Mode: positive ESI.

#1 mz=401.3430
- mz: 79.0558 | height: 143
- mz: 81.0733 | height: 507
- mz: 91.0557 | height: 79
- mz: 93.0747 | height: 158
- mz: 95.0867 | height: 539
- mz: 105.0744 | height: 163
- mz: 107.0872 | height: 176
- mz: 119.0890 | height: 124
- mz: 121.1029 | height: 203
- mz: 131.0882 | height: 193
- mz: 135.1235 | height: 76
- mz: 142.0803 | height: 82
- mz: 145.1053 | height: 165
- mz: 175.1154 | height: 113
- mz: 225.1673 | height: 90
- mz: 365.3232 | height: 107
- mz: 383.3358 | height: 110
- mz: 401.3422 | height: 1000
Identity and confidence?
Mass differences fit H2O to 383.3358, 2 H2O to 365.3232. Assigned ions: 121.1029 C9H13+, 107.0872 C8H11+, 95.0867 C7H11+, 79.0558 C6H7+. The ion is C27H45O2+. Eluted at 262 s.

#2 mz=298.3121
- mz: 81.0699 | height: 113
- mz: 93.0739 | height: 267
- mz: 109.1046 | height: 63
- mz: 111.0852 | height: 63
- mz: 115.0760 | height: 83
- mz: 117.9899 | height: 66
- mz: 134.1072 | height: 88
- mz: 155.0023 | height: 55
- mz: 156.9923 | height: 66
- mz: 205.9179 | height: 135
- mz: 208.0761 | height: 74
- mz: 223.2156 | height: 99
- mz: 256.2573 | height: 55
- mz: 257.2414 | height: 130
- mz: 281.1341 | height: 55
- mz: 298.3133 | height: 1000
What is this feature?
Best ion formula, uncertain: C19H40NO+. A better scan would help confirm this. Eluted at 269 s.

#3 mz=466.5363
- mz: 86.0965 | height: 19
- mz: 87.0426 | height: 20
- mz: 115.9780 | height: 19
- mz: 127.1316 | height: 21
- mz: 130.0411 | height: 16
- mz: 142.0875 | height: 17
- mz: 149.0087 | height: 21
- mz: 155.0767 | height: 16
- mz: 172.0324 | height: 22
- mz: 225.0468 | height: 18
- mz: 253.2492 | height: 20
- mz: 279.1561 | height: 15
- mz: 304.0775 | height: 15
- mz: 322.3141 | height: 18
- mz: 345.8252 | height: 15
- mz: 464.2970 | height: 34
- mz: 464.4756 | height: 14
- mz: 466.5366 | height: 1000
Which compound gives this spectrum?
Best ion formula, uncertain: C32H68N+. A better scan would help confirm this. Eluted at 270 s.

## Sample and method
Source: Mus musculus
MS platform: maXis
Material: heart tissue
Health: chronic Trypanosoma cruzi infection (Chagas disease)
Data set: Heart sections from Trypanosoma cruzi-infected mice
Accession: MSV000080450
